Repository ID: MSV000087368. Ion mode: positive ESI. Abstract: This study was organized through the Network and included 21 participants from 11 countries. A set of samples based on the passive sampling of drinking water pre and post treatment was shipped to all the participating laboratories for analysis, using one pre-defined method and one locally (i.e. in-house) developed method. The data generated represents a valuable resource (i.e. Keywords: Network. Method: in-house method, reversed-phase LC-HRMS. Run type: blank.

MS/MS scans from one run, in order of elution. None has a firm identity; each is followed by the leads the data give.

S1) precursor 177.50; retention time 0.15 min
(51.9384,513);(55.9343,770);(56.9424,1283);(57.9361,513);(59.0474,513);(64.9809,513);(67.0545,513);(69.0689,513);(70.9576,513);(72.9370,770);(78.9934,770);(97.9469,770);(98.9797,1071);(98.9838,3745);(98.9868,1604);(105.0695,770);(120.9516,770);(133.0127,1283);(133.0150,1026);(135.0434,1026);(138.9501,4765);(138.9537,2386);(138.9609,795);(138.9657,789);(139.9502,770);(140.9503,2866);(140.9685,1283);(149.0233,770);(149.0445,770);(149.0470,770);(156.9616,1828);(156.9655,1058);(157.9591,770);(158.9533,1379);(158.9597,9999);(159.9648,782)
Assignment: Reads as inorganic or metal-containing ion. A better scan would help confirm this.

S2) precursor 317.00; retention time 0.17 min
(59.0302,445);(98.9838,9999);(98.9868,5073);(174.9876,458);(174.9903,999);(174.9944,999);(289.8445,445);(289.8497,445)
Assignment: Reads as inorganic or metal-containing ion. A better scan would help confirm this.

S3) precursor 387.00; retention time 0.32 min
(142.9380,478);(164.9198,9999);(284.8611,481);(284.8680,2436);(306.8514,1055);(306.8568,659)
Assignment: Reads as inorganic or metal-containing ion.

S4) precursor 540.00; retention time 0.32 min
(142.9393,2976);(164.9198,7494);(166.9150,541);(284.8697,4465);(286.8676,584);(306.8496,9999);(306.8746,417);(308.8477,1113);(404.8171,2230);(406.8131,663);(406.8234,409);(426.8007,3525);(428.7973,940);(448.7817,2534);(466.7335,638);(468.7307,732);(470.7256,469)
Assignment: Reads as inorganic or metal-containing ion.

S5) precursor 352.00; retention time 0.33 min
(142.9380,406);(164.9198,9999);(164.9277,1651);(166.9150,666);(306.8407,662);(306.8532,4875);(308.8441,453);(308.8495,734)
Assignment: Reads as inorganic or metal-containing ion.

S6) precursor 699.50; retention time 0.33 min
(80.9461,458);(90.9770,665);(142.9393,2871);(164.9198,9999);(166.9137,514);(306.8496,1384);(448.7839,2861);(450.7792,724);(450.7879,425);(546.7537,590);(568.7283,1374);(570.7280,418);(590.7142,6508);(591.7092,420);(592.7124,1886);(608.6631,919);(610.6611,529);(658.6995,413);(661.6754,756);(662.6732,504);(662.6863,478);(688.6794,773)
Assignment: Reads as inorganic or metal-containing ion.

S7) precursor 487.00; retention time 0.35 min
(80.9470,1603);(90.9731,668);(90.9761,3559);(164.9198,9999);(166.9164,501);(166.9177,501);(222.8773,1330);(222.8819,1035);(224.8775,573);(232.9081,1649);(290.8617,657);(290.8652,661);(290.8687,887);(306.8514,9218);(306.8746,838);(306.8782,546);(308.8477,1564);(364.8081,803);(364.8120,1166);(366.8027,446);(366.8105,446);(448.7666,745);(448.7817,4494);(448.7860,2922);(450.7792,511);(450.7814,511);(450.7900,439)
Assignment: Reads as inorganic or metal-containing ion.

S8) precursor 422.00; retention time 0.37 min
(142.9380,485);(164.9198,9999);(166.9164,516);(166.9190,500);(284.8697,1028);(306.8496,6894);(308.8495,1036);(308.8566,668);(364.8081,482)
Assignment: Reads as inorganic or metal-containing ion.

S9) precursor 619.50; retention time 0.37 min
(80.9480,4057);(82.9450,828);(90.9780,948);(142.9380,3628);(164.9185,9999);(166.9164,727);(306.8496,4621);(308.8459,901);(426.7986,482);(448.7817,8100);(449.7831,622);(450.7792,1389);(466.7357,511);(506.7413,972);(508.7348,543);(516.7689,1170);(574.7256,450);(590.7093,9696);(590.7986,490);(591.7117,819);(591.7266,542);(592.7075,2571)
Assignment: Reads as inorganic or metal-containing ion.

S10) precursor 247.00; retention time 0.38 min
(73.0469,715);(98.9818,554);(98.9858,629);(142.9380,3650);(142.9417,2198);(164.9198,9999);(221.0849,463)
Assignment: Reads as inorganic or metal-containing ion.

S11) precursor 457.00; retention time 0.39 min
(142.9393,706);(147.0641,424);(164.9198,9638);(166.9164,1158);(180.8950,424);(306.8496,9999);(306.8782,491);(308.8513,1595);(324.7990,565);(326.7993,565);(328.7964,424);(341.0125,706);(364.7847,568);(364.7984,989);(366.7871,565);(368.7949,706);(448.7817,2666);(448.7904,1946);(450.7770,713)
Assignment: Reads as inorganic or metal-containing ion. A better scan would help confirm this.

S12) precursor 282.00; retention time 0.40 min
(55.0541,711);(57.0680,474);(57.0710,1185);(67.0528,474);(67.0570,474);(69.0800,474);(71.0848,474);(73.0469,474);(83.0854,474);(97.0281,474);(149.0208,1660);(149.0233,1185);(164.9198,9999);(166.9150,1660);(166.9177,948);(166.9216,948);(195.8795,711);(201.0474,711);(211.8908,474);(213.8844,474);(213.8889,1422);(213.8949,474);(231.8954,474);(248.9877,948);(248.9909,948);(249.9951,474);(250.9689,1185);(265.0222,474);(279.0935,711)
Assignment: Reads as inorganic or metal-containing ion.

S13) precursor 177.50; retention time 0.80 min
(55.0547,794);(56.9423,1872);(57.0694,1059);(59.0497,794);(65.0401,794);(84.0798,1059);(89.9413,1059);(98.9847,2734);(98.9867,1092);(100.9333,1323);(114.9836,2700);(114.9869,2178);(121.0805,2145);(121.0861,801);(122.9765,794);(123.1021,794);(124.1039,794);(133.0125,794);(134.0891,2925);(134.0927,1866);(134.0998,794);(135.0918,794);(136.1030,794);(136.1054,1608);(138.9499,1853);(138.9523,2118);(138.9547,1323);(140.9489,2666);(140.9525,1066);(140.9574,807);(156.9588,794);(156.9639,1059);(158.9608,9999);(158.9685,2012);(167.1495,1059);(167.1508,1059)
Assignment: Reads as inorganic or metal-containing ion. A better scan would help confirm this.

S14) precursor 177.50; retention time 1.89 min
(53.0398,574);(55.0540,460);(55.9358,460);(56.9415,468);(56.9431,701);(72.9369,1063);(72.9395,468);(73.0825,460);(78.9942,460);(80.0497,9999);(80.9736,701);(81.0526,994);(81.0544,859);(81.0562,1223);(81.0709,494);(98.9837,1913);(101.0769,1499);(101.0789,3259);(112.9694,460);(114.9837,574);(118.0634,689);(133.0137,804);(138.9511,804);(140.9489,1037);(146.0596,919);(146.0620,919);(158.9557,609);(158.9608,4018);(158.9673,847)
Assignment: Reads as inorganic or metal-containing ion. A better scan would help confirm this.

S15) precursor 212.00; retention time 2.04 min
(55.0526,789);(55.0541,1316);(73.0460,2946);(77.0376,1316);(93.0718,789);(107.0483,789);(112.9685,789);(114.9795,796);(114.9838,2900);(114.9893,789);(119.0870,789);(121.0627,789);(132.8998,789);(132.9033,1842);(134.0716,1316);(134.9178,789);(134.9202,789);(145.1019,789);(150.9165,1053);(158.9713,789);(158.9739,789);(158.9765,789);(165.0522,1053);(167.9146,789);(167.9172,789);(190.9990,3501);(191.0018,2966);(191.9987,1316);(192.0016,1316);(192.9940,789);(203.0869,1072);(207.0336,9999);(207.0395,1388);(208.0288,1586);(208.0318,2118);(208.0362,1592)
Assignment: Reads as iron adduct ion (FeC8H9N2Na+). A better scan would help confirm this.
